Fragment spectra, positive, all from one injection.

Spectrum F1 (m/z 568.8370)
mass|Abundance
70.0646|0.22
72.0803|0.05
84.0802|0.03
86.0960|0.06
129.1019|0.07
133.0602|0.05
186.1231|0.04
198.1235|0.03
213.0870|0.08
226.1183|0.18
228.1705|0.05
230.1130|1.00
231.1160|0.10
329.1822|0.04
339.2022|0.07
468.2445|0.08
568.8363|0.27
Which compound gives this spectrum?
Small ions: 129.1019 C6H13N2O+, 86.0960 C5H12N+, 70.0646 C4H8N+. Possible markers: 70.0646 (proline immonium). Observed at 5.0 min.

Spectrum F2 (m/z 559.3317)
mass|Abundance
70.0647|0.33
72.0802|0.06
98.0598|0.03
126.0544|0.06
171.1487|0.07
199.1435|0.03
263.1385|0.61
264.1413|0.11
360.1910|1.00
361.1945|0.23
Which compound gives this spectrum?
[M+H]+ of C29H43N5O6; probably CC(C)C(N)C(=O)NC(C(=O)N1CCCC1C(=O)N1CCCC1C(=O)NC(Cc1ccccc1)C(=O)O)C(C)C or a near isomer. Likely class: Polypeptides. What was isolated is the M+1 isotope of that ion. Observed at 5.0 min.

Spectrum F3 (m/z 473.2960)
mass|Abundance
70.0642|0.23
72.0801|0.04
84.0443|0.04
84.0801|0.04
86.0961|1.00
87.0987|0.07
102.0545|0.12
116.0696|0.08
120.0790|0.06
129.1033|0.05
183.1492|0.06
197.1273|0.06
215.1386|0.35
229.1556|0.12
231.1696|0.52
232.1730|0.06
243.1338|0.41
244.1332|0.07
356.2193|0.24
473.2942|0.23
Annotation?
C22H41N4O7+; most likely C22H40N4O7 as [M+H]+. No structure assigned. Observed at 5.0 min.
Peak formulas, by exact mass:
m/z 70.0642 C4H8N+
m/z 72.0801 C4H10N+
m/z 84.0443 C4H6NO+
m/z 86.0961 C5H12N+
m/z 102.0545 C4H8NO2+
m/z 116.0696 C5H10NO2+
m/z 183.1492 C10H19N2O+
m/z 197.1273 C10H17N2O2+
m/z 215.1386 C10H19N2O3+
m/z 231.1696 C11H23N2O3+
m/z 243.1338 C11H19N2O4+
m/z 244.1332 C15H18NO2+
m/z 473.2942 C22H41N4O7+ precursor

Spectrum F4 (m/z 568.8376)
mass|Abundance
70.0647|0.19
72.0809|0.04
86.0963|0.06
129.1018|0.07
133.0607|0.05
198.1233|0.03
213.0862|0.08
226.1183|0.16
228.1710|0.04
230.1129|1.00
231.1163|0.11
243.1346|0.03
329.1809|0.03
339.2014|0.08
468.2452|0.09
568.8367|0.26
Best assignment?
Small ions: 129.1018 C6H13N2O+, 86.0963 C5H12N+, 70.0647 C4H8N+. Possible markers: 70.0647 (proline immonium). Observed at 5.0 min.

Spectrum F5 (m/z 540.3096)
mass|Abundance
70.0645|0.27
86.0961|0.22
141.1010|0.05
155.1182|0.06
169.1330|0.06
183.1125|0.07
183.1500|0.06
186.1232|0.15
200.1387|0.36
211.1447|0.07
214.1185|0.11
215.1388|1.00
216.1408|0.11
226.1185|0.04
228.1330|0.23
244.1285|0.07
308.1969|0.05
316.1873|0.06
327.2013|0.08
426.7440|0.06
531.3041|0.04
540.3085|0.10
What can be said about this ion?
Tentative formulas, best first: C27H46N3O6S+ (80% of fragment height). Small ions: 169.1330 C9H17N2O+, 86.0961 C5H12N+, 70.0645 C4H8N+. Possible markers: 86.0961 (leucine or isoleucine immonium), 70.0645 (proline immonium). Observed at 5.0 min.

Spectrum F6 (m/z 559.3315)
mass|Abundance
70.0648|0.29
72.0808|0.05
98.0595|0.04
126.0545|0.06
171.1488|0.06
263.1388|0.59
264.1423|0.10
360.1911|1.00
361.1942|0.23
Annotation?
[M+H]+ of C29H43N5O6; probably CC(C)C(N)C(=O)NC(C(=O)N1CCCC1C(=O)N1CCCC1C(=O)NC(Cc1ccccc1)C(=O)O)C(C)C or a near isomer. What was isolated is the M+1 isotope of that ion. Observed at 5.0 min.

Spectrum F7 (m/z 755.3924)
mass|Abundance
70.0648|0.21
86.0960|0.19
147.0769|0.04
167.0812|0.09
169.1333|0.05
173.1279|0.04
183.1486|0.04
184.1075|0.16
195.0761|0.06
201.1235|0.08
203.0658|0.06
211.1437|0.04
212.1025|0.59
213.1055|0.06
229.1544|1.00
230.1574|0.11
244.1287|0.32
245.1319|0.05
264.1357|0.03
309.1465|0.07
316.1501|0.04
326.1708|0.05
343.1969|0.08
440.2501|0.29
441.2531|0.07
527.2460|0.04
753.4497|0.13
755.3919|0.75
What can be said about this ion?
C33H55N8O12+; most likely C33H54N8O12 as [M+H]+. No structure assigned. A better scan would help confirm this. Observed at 5.0 min.
Peak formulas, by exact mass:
m/z 70.0648 C4H8N+
m/z 86.0960 C5H12N+
m/z 167.0812 C8H11N2O2+
m/z 169.1333 C9H17N2O+
m/z 173.1279 C8H17N2O2+
m/z 183.1486 C10H19N2O+
m/z 184.1075 C8H14N3O2+
m/z 195.0761 C9H11N2O3+
m/z 201.1235 C9H17N2O3+
m/z 203.0658 C7H11N2O5+
m/z 211.1437 C11H19N2O2+
m/z 212.1025 C9H14N3O3+
m/z 229.1544 C11H21N2O3+
m/z 244.1287 C10H18N3O4+
m/z 440.2501 C20H34N5O6+
m/z 755.3919 C33H55N8O12+ precursor

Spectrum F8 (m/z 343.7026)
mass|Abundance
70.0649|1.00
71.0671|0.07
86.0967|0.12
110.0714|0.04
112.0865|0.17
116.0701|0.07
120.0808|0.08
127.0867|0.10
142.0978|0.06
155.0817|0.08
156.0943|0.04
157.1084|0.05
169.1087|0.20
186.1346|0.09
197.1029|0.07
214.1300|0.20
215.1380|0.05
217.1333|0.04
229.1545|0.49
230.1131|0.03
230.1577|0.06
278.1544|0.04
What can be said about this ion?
Small ions: 127.0867 C6H11N2O+, 120.0808 C8H10N+, 116.0701 C5H10NO2+, 112.0865 C5H10N3+, 86.0967 C5H12N+, 70.0649 C4H8N+. Possible markers: 70.0649 (proline immonium). Observed at 4.9 min.

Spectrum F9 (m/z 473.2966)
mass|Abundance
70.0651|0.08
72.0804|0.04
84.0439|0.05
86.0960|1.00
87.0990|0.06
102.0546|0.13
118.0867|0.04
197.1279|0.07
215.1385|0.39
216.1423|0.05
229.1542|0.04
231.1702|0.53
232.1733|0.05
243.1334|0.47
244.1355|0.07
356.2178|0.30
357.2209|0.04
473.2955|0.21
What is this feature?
C22H41N4O7+; most likely C22H40N4O7 as [M+H]+. No structure assigned. Observed at 4.9 min.
Peak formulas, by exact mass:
m/z 70.0651 C4H8N+
m/z 84.0439 C4H6NO+
m/z 86.0960 C5H12N+
m/z 102.0546 C4H8NO2+
m/z 197.1279 C10H17N2O2+
m/z 215.1385 C10H19N2O3+
m/z 231.1702 C11H23N2O3+
m/z 243.1334 C11H19N2O4+
m/z 356.2178 C17H30N3O5+
m/z 473.2955 C22H41N4O7+ precursor

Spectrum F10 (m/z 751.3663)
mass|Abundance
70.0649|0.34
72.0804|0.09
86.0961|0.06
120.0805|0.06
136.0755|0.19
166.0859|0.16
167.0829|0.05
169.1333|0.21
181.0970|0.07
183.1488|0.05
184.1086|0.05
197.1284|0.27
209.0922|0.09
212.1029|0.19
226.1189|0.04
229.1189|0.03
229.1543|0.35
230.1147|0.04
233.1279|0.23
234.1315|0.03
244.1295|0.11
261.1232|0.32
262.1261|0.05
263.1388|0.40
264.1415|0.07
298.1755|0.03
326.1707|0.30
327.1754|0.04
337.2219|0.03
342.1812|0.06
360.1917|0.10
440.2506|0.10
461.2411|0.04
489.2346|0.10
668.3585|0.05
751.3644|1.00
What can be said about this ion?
[M+H]+ of C38H50N6O10; a weak lead is CC(C)C(NC(=O)C1CCCN1C(=O)C(N)Cc1ccc(O)cc1)C(=O)NC(CCC(=O)O)C(=O)N1CCCC1C(=O)NC(Cc1ccccc1)C(=O)O or something close to it. A better scan would help confirm this. Observed at 5.1 min.
Peak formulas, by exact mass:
m/z 70.0649 C4H8N+
m/z 72.0804 C4H10N+
m/z 86.0961 C5H12N+
m/z 120.0805 C8H10N+
m/z 136.0755 C8H10NO+
m/z 166.0859 C9H12NO2+
m/z 169.1333 C9H17N2O+
m/z 181.0970 C9H13N2O2+
m/z 183.1488 C10H19N2O+
m/z 197.1284 C10H17N2O2+
m/z 209.0922 C10H13N2O3+
m/z 212.1029 C9H14N3O3+
m/z 226.1189 C10H16N3O3+
m/z 229.1189 C11H13N6+
m/z 229.1543 C11H21N2O3+
m/z 233.1279 C13H17N2O2+
m/z 261.1232 C14H17N2O3+
m/z 263.1388 C14H19N2O3+
m/z 298.1755 C14H24N3O4+
m/z 326.1707 C15H24N3O5+
m/z 342.1812 C19H24N3O3+
m/z 360.1917 C19H26N3O4+
m/z 751.3644 C38H51N6O10+ precursor
Candidates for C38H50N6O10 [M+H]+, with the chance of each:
CC(C)C(NC(=O)C1CCCN1C(=O)C(N)Cc1ccc(O)cc1)C(=O)NC(CCC(=O)O)C(=O)N1CCCC1C(=O)NC(Cc1ccccc1)C(=O)O (0.66)
CC(C)C(NC(=O)C(N)Cc1ccc(O)cc1)C(=O)N1CCCC1C(=O)NC(CCC(=O)O)C(=O)N1CCCC1C(=O)NC(Cc1ccccc1)C(=O)O (0.03)
other (0.31)

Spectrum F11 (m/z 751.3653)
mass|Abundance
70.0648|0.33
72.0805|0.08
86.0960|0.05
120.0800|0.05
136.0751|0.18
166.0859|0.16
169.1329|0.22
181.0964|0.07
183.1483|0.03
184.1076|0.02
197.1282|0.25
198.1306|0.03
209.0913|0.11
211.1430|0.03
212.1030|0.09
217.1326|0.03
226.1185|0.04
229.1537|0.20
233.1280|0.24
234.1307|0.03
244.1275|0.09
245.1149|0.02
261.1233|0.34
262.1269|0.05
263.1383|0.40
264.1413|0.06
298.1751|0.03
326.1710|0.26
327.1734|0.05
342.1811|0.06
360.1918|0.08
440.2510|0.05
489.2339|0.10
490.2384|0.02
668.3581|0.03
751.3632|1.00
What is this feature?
[M+H]+ of C38H50N6O10; probably CC(C)C(NC(=O)C1CCCN1C(=O)C(N)Cc1ccc(O)cc1)C(=O)NC(CCC(=O)O)C(=O)N1CCCC1C(=O)NC(Cc1ccccc1)C(=O)O or a near isomer. Observed at 5.1 min.
Peak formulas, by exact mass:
m/z 70.0648 C4H8N+
m/z 72.0805 C4H10N+
m/z 86.0960 C5H12N+
m/z 120.0800 C8H10N+
m/z 136.0751 C8H10NO+
m/z 166.0859 C9H12NO2+
m/z 169.1329 C9H17N2O+
m/z 181.0964 C9H13N2O2+
m/z 183.1483 C10H19N2O+
m/z 184.1076 C8H14N3O2+
m/z 197.1282 C10H17N2O2+
m/z 209.0913 C10H13N2O3+
m/z 211.1430 C11H19N2O2+
m/z 212.1030 C9H14N3O3+
m/z 217.1326 C13H17N2O+
m/z 226.1185 C10H16N3O3+
m/z 229.1537 C11H21N2O3+
m/z 233.1280 C13H17N2O2+
m/z 244.1275 C8H16N6O3+•
m/z 261.1233 C14H17N2O3+
m/z 263.1383 C14H19N2O3+
m/z 298.1751 C14H24N3O4+
m/z 326.1710 C15H24N3O5+
m/z 342.1811 C19H24N3O3+
m/z 360.1918 C19H26N3O4+
m/z 489.2339 C24H33N4O7+
m/z 751.3632 C38H51N6O10+ precursor
Candidates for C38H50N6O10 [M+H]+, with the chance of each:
CC(C)C(NC(=O)C1CCCN1C(=O)C(N)Cc1ccc(O)cc1)C(=O)NC(CCC(=O)O)C(=O)N1CCCC1C(=O)NC(Cc1ccccc1)C(=O)O (0.71)
CC(C)C(NC(=O)C(N)Cc1ccc(O)cc1)C(=O)N1CCCC1C(=O)NC(CCC(=O)O)C(=O)N1CCCC1C(=O)NC(Cc1ccccc1)C(=O)O (0.04)
other (0.25)

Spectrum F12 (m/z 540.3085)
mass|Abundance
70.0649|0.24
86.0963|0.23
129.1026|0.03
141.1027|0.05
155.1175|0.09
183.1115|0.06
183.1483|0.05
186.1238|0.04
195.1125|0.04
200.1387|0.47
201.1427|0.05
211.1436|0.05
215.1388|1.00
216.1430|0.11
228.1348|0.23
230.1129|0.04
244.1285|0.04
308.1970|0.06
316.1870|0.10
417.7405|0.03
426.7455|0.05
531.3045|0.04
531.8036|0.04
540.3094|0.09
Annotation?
Small ions: 155.1175 C8H15N2O+, 86.0963 C5H12N+, 70.0649 C4H8N+. Possible markers: 86.0963 (leucine or isoleucine immonium), 70.0649 (proline immonium). Observed at 5.0 min.

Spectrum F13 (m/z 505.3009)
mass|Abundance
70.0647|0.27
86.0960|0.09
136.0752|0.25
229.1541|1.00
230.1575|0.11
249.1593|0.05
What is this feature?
[M+H]+ of C26H40N4O6; a weak lead is CCC(C)C(NC(=O)C1CCCN1C(=O)C(NC(=O)C(N)Cc1ccc(O)cc1)C(C)CC)C(=O)O or something close to it. Observed at 5.1 min.
Peak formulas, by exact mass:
m/z 70.0647 C4H8N+
m/z 86.0960 C5H12N+
m/z 136.0752 C8H10NO+
m/z 229.1541 C11H21N2O3+
m/z 249.1593 C14H21N2O2+

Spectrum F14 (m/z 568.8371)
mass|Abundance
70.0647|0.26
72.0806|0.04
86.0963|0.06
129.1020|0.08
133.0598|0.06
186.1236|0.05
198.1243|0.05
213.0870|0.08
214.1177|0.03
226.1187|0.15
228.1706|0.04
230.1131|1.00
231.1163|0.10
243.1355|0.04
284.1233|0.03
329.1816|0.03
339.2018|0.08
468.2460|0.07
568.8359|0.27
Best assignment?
Small ions: 129.1020 C6H13N2O+, 86.0963 C5H12N+, 70.0647 C4H8N+. Possible markers: 70.0647 (proline immonium). Observed at 5.0 min.

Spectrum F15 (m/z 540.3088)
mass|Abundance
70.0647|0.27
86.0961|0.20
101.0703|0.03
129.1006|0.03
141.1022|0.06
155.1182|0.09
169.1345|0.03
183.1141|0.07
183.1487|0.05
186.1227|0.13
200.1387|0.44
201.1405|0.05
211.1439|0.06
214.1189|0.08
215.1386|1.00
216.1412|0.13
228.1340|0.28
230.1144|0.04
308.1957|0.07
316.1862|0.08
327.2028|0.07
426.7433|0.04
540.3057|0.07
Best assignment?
Small ions: 141.1022 C7H13N2O+, 86.0961 C5H12N+, 70.0647 C4H8N+. Possible markers: 86.0961 (leucine or isoleucine immonium), 70.0647 (proline immonium). Observed at 5.0 min.

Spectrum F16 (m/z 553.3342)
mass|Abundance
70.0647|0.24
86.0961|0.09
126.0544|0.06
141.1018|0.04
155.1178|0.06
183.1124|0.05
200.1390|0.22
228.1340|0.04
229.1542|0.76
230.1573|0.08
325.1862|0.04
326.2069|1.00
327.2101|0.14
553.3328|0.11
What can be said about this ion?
[M+H]+ of C26H44N6O7; a weak lead is CCC(C)C(NC(=O)C(N)CC(N)=O)C(=O)N1CCCC1C(=O)N1CCCC1C(=O)NC(CC(C)C)C(=O)O or something close to it. Likely class: Polypeptides. Observed at 5.1 min.
Peak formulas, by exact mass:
m/z 70.0647 C4H8N+
m/z 86.0961 C5H12N+
m/z 126.0544 C6H8NO2+
m/z 155.1178 C8H15N2O+
m/z 183.1124 C9H15N2O2+
m/z 200.1390 C9H18N3O2+
m/z 229.1542 C11H21N2O3+
m/z 325.1862 C15H25N4O4+
m/z 326.2069 C16H28N3O4+
m/z 553.3328 C26H45N6O7+ precursor
Candidates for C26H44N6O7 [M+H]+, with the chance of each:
CCC(C)C(NC(=O)C(N)CC(N)=O)C(=O)N1CCCC1C(=O)N1CCCC1C(=O)NC(CC(C)C)C(=O)O (0.30)
CCC(C)C(NC(=O)C1CCCN1C(=O)C1CCCN1C(=O)C(NC(=O)C(N)CC(N)=O)C(C)CC)C(=O)O (in silico) (0.10)
other (0.60)

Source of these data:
Organism: Burkholderia cenocepacia
Instrument: impact II
Preparation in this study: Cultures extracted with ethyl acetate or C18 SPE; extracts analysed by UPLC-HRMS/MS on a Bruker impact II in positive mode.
Medium: M9 minimal medium
Strain: J2315
Extract: C18 SPE
Method: positive mode, impact II
Project: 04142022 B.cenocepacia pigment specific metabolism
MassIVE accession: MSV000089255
